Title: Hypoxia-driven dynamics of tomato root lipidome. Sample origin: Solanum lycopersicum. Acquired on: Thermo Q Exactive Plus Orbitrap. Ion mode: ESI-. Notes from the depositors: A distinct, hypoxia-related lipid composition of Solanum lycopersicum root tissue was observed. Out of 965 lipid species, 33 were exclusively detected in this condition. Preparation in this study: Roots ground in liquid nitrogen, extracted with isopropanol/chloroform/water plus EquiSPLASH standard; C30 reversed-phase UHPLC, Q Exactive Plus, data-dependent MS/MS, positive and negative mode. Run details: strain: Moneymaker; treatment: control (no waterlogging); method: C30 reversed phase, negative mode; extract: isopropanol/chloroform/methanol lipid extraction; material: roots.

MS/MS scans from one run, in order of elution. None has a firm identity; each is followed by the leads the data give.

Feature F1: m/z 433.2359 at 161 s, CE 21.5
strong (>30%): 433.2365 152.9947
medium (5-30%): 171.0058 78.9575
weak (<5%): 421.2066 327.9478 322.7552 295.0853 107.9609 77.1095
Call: Ion formula C21H38O7P-; adduct and structure open. This scan alone may not settle the call.

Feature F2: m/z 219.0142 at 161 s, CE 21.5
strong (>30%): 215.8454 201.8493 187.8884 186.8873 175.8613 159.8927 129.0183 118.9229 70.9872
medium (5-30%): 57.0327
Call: Reads as inorganic or metal-containing ion. Estimated probability 0.65.

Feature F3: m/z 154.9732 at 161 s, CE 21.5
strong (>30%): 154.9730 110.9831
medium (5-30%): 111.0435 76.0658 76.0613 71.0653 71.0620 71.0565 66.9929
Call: Reads as inorganic or metal-containing ion. Estimated probability 0.80.

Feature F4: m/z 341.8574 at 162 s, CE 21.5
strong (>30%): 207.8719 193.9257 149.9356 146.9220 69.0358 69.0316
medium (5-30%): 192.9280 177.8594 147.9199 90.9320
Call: Reads as inorganic or metal-containing ion. Estimated probability 0.80.

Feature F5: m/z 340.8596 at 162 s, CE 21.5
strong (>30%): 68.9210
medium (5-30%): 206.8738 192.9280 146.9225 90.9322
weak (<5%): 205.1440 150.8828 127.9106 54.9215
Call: Reads as inorganic or metal-containing ion. Estimated probability 0.65. The spectrum may be mixed.

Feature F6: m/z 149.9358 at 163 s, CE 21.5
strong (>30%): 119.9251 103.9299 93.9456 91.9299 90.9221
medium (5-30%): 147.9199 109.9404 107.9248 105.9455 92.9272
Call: Reads as inorganic or metal-containing ion. Estimated probability 0.80.

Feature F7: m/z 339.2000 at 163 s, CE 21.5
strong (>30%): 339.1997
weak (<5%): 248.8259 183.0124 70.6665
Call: Ion C19H31O3S-, likely [M-H]- of C19H32O3S; structure open.

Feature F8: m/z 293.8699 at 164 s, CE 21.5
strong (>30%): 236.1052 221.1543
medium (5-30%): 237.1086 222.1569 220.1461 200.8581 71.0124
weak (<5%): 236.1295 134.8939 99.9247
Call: Reads as inorganic or metal-containing ion. This scan alone may not settle the call. Estimated probability 0.78. The spectrum may be mixed.
